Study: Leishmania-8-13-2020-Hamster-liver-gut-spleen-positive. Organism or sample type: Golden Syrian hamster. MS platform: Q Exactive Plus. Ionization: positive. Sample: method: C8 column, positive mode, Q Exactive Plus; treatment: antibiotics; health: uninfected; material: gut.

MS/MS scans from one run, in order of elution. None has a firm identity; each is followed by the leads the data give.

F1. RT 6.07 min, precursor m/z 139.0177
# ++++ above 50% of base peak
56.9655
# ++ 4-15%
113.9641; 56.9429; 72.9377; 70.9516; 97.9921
Likely inorganic or metal-containing ion. Estimated probability 0.80.

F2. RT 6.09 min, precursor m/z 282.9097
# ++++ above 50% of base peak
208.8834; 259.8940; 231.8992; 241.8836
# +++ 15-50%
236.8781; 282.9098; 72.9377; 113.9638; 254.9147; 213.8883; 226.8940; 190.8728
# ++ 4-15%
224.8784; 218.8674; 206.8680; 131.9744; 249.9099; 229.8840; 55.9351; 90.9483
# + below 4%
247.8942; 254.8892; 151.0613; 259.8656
Likely inorganic or metal-containing ion. Estimated probability 0.80.

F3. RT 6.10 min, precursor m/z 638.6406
# ++++ above 50% of base peak
70.0657 [C4H8N+]; 84.0813 [C5H10N+]; 86.0969 [C5H12N+]
# +++ 15-50%
72.0814 [C4H10N+]; 129.1024; 110.0715; 84.0449 [C4H6NO+]; 136.0758; 120.0810 [C8H10N+]; 56.0502 [C3H6N+]
# ++ 4-15%
91.0546 [C7H7+]; 102.0553 [C4H8NO2+]; 60.0451 [C2H6NO+]; 55.0550 [C4H7+]; 115.0866; 112.0872; 74.0606 [C3H8NO+]; 101.0716; 83.0609; 85.0845; 95.0607; 87.0558; 119.0492; 69.0704 [C5H9+]; 87.1002; 71.0690
# + below 4%
155.0810; 103.0544
Tentative composition C41H84NO3+. The call may need more than this one scan. Estimated probability 0.66.

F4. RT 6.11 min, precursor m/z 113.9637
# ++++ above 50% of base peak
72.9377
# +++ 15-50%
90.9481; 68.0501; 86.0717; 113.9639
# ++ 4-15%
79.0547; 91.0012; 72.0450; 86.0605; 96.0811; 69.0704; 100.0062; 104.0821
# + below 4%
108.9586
Likely iron adduct ion: FeC2H4NO+. Estimated probability 0.97.

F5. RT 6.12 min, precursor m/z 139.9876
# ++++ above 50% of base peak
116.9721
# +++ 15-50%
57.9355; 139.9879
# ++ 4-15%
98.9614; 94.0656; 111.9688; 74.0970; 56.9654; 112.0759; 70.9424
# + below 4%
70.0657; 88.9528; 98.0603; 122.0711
Likely inorganic or metal-containing ion. A better scan would help confirm this. Estimated probability 0.78.

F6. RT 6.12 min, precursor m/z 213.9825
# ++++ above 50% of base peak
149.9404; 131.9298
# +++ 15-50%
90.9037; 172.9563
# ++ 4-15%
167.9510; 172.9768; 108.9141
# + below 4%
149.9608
Likely inorganic or metal-containing ion. Estimated probability 0.80.

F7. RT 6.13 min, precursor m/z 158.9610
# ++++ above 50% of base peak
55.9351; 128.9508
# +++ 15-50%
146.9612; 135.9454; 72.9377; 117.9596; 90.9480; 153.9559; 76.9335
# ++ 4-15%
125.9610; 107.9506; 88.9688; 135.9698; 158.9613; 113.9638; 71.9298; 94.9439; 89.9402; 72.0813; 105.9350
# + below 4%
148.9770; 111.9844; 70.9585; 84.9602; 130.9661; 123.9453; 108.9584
Likely inorganic or metal-containing ion. Estimated probability 0.80.

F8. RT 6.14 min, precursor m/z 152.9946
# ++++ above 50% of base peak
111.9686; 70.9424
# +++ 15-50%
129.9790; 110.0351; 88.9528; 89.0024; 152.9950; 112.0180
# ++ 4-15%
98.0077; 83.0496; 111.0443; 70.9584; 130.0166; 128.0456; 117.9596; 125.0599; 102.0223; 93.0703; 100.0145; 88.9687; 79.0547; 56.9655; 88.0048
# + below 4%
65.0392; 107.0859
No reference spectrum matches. No confident formula.

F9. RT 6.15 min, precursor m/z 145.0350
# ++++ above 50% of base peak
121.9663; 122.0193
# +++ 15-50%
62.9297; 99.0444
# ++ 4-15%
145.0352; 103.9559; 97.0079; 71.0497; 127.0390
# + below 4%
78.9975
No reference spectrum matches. No confident formula.

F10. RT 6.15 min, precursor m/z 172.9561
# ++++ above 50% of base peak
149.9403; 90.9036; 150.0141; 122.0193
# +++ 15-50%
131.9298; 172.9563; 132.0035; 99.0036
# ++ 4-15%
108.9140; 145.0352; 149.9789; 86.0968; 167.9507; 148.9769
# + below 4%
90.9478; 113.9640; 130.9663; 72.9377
Likely inorganic or metal-containing ion. Estimated probability 0.80.

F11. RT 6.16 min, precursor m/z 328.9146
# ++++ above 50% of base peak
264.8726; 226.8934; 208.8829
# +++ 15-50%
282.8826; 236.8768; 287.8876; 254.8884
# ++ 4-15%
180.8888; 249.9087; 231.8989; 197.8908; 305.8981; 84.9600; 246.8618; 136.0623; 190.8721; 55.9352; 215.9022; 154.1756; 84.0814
Likely inorganic or metal-containing ion. Estimated probability 0.80.

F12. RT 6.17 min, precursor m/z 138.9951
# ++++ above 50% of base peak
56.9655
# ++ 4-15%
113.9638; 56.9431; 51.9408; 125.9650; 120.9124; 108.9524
Likely inorganic or metal-containing ion. Estimated probability 0.80.

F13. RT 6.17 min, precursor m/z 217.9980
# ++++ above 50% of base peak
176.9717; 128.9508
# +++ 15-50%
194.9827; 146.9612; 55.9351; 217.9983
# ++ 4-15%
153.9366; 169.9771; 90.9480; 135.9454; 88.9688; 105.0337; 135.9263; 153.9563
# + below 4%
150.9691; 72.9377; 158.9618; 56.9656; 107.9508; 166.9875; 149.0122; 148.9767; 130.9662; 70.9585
Likely inorganic or metal-containing ion. Estimated probability 0.80.

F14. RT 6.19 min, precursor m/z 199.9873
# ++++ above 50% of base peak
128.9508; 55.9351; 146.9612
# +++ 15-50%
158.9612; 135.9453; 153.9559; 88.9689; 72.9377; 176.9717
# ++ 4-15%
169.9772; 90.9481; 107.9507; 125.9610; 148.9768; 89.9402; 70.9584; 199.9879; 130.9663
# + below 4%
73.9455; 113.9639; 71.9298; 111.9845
Likely inorganic or metal-containing ion. Estimated probability 0.80.

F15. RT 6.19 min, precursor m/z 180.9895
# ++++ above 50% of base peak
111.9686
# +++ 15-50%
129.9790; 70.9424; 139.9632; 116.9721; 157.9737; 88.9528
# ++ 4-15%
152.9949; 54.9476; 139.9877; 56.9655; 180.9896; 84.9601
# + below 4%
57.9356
Likely inorganic or metal-containing ion. Estimated probability 0.80.
